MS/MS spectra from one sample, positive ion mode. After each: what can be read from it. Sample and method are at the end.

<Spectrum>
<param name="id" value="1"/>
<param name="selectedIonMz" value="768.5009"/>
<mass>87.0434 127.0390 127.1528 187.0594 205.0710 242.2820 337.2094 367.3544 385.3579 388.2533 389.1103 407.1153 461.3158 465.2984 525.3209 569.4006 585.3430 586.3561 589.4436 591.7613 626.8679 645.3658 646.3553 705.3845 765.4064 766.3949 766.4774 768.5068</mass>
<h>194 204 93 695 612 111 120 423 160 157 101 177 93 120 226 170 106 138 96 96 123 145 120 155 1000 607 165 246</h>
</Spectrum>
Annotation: Small ions: 127.0390 C6H7O3+, 87.0434 C4H7O2+. No formula scored well. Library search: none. Eluted at 6.8 min.

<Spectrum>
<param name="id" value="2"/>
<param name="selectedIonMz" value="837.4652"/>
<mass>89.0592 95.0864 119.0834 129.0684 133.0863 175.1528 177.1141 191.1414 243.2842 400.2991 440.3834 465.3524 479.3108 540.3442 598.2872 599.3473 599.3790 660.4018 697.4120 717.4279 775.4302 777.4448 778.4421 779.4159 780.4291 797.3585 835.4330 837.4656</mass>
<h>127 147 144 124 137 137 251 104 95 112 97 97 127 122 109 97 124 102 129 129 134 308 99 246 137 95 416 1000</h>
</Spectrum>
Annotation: Mass differences fit C2H4O2 to 777.4448. Small ions: 133.0863 C6H13O3+, 89.0592 C4H9O2+. Possible markers: 133.0863 (polyethylene glycol unit), 89.0592 (polyethylene glycol unit). No formula scored well. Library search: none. Eluted at 6.8 min.

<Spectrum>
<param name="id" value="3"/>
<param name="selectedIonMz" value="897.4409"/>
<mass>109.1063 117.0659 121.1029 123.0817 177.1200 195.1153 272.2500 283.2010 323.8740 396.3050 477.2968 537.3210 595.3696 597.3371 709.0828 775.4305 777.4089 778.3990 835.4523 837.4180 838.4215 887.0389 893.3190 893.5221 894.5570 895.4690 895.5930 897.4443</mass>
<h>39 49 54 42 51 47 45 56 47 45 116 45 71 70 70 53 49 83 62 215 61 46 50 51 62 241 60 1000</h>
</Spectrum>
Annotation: Ion formula probably C50H66NaO13+. This scan alone may not settle the call. Eluted at 6.8 min.

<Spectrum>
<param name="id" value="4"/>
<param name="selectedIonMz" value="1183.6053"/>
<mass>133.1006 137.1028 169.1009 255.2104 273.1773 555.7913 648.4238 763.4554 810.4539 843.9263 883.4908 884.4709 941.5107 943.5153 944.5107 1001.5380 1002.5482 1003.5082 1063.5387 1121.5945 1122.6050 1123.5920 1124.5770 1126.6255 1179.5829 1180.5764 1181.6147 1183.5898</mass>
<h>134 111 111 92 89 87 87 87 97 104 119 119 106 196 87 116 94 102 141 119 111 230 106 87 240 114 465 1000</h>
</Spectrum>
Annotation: Small ions: 169.1009 C13H13+, 133.1006 C10H13+. No formula scored well. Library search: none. Eluted at 7.0 min.

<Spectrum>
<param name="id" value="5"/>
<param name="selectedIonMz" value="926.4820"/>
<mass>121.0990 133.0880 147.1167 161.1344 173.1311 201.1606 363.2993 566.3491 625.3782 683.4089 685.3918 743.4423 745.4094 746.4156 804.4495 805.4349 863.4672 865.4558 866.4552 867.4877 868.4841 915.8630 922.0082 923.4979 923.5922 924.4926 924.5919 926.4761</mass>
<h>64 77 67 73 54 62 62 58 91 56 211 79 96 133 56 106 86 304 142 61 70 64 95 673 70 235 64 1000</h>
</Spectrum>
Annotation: Ion formula probably C45H74NaO18+. The selected precursor is its M+1 isotope peak. Eluted at 7.0 min.

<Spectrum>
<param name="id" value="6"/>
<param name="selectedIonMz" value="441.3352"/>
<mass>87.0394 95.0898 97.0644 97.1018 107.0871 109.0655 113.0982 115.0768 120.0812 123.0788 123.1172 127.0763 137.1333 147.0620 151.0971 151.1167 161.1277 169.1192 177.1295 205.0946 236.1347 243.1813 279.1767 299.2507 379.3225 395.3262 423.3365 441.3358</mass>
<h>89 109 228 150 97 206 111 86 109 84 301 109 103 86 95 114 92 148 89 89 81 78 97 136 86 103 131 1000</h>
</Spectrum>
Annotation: Small ions: 123.1172 C9H15+, 120.0812 C8H10N+, 109.0655 C7H9O+, 97.1018 C7H13+. Possible markers: 120.0812 (phenylalanine immonium). No formula scored well. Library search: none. Eluted at 7.3 min.

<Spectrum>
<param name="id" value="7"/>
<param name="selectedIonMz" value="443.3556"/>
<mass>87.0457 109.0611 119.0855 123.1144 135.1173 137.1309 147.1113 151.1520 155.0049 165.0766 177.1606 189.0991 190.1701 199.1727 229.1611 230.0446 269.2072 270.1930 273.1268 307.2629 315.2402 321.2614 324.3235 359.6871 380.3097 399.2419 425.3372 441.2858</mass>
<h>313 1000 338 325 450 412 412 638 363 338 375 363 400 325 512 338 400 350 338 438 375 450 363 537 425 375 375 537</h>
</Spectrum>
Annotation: Small ions: 135.1173 C10H15+, 119.0855 C9H11+. No formula scored well. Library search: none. Eluted at 7.5 min.

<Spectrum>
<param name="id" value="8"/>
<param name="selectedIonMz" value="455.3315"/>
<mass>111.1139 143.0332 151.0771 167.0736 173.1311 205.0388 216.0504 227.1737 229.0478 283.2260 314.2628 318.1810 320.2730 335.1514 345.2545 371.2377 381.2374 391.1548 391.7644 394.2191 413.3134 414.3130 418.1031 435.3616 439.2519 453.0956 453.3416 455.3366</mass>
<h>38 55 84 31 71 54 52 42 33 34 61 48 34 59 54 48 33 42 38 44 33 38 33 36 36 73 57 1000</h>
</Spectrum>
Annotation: Ion formula probably C24H48NaO6+. Another ion of the same compound would help confirm this. Eluted at 7.6 min.

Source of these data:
Sample origin: Homo sapiens
MS platform: maXis impact HD
Study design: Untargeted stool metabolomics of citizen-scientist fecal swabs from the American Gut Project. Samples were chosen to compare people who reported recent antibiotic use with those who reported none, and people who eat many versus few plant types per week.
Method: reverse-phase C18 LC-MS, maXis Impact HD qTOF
Extract: 90% ethanol-water
Material: stool (fecal swab)
Title: American Gut Phase 1 - Metabolomics
Repository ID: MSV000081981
